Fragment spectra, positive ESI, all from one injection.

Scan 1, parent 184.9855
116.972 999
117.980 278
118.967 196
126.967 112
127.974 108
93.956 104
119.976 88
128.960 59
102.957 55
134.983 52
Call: Reads as inorganic or metal-containing ion. (p = 0.80). RT = 11.9 min

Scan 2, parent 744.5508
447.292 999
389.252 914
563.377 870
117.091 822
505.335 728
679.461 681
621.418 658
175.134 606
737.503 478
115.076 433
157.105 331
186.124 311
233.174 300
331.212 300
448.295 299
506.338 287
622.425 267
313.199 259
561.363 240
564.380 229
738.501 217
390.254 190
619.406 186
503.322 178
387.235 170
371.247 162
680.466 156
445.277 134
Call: Best ion formula, uncertain: C41H79NO8P+. A better scan would help confirm this. RT = 9.4 min

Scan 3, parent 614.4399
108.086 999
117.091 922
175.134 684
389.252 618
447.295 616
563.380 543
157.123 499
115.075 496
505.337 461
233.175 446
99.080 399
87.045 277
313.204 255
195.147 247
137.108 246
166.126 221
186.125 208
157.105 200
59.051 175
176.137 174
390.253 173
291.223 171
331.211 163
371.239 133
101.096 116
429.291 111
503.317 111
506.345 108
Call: Small ions: 87.045 C4H7O2+, 59.051 C3H7O+. RT = 10.6 min

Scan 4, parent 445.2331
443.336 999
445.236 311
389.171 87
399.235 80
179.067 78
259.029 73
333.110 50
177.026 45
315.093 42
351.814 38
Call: The ion is C20H39NaO7P+. This ion alone may not settle the call. Much of the strong signal is not assigned to this ion. RT = 11.5 min

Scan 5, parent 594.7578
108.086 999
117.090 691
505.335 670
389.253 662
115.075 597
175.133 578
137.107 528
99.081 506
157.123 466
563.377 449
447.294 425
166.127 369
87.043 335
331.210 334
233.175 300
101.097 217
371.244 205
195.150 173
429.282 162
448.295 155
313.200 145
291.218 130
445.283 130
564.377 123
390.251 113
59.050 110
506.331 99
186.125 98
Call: Small ions: 87.043 C4H7O2+, 59.050 C3H7O+. RT = 10.4 min

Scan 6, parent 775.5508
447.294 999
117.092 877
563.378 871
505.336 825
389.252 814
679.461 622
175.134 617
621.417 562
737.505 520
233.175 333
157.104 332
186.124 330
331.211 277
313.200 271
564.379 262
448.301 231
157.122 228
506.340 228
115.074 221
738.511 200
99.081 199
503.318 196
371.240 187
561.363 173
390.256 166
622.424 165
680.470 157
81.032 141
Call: Unassigned. RT = 9.6 min

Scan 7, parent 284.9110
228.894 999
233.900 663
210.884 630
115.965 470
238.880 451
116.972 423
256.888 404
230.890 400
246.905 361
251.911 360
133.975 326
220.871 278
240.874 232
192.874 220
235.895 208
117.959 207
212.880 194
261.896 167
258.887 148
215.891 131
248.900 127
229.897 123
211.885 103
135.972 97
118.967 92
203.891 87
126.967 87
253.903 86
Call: Reads as inorganic or metal-containing ion. (p = 0.80). RT = 11.0 min

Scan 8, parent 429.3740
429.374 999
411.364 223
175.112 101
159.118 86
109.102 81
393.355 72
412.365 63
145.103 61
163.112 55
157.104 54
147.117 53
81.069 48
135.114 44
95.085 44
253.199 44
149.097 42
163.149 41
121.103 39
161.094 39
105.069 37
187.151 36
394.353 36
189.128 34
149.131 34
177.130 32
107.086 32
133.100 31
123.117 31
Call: Precursor loses H2O to 411.364, 2 H2O to 393.355. C29H49O2+; most likely C29H48O2 as [M+H]+. No structure assigned. Class: Steroids and steroid derivatives. (p = 0.90). RT = 9.4 min.
Candidates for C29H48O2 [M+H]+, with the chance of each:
CCC(CCC(C)C1CCC2C3C(=O)C=C4CC(O)CCC4(C)C3CCC12C)C(C)C 18%
CCC(CCC(C)C1CCC2C3C(C=O)=C4CC(O)CCC4(C)C3CCC12C)C(C)C 6%
none of these 76%

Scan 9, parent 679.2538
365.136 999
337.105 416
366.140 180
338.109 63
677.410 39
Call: Candidate ion formulas, none certain: C40H39O10+, score 0.12. RT = 9.8 min

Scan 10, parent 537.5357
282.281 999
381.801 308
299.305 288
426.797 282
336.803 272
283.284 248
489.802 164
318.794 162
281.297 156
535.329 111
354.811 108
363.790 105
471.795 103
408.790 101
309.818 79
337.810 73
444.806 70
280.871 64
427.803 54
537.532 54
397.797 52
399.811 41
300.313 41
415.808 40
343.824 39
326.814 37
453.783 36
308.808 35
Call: [M+H]+ of C34H68N2O2; a weak lead is N-[2-(hexadecanoylamino)ethyl]hexadecanamide, CCCCCCCCCCCCCCCC(=O)NCCNC(=O)CCCCCCCCCCCCCCC or something close to it. Much of the strong signal is not assigned to this ion. RT = 11.3 min

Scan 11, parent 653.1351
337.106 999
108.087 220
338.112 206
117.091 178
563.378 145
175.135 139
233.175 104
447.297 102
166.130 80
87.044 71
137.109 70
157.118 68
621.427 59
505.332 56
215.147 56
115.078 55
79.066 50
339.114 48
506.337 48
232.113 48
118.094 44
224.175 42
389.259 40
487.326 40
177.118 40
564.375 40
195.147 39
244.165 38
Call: Small ions: 137.109 C8H13N2+, 87.044 C4H7O2+. RT = 11.1 min

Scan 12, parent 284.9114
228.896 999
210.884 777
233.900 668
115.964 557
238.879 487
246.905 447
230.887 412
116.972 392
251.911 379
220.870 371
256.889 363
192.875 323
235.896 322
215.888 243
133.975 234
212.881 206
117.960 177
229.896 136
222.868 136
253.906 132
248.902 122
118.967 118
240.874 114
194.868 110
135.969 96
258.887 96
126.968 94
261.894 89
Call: Reads as inorganic or metal-containing ion. (p = 0.80). RT = 11.5 min

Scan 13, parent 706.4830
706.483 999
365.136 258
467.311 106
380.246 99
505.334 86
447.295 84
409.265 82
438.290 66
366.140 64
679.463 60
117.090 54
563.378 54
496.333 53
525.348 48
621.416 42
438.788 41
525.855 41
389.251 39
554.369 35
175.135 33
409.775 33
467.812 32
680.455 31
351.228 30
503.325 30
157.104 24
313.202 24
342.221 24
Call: Candidate ion formulas, none certain: C47H64NO4+, score 0.08. RT = 11.7 min

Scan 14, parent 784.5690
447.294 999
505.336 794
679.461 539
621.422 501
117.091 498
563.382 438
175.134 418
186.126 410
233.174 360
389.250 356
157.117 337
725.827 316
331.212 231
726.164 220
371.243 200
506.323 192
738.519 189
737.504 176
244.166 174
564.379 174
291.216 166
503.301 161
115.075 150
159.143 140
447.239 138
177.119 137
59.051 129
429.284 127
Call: Best ion formula, uncertain: C44H83NO6PS+. A better scan would help confirm this. RT = 9.6 min

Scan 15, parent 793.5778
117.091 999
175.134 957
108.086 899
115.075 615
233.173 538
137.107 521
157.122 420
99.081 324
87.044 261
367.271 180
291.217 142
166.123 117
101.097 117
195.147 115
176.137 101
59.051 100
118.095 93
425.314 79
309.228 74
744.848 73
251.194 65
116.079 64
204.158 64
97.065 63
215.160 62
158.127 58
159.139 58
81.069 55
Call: Best ion formula, uncertain: C46H82O8P+. This ion alone may not settle the call. (p = 0.57). RT = 9.8 min

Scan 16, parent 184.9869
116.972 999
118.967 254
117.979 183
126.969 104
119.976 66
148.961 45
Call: Reads as inorganic or metal-containing ion. (p = 0.80). RT = 11.2 min

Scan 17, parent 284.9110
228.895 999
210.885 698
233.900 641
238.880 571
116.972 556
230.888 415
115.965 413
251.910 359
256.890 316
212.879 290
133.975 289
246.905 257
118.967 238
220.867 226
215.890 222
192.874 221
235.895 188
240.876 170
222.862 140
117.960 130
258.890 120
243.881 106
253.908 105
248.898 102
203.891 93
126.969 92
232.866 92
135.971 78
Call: Reads as inorganic or metal-containing ion. (p = 0.80). RT = 10.4 min

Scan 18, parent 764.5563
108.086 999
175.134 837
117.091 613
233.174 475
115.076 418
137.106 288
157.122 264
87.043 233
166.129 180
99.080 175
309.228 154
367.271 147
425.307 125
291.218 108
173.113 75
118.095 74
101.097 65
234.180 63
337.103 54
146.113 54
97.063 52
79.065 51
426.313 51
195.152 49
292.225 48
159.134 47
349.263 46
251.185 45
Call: Best ion formula, uncertain: C44H79NO7P+. A better scan would help confirm this. (p = 0.66). RT = 9.6 min

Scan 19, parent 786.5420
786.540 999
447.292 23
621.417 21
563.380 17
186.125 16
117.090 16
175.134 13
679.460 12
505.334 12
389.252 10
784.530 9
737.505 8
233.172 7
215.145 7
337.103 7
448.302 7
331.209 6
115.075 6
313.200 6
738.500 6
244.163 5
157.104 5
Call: Probably PC O-36:6, C44H78NO7P, as [M+Na]+. This ion alone may not settle the call. (p = 0.75). RT = 9.6 min

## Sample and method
Source: Homo sapiens
MS platform: maXis
Preparation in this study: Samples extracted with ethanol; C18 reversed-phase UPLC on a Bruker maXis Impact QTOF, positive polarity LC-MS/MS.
Clinical group: healthy late preterm infant
Method: C18 RP-UPLC maXis Impact positive mode
Material: skin swab
Keywords: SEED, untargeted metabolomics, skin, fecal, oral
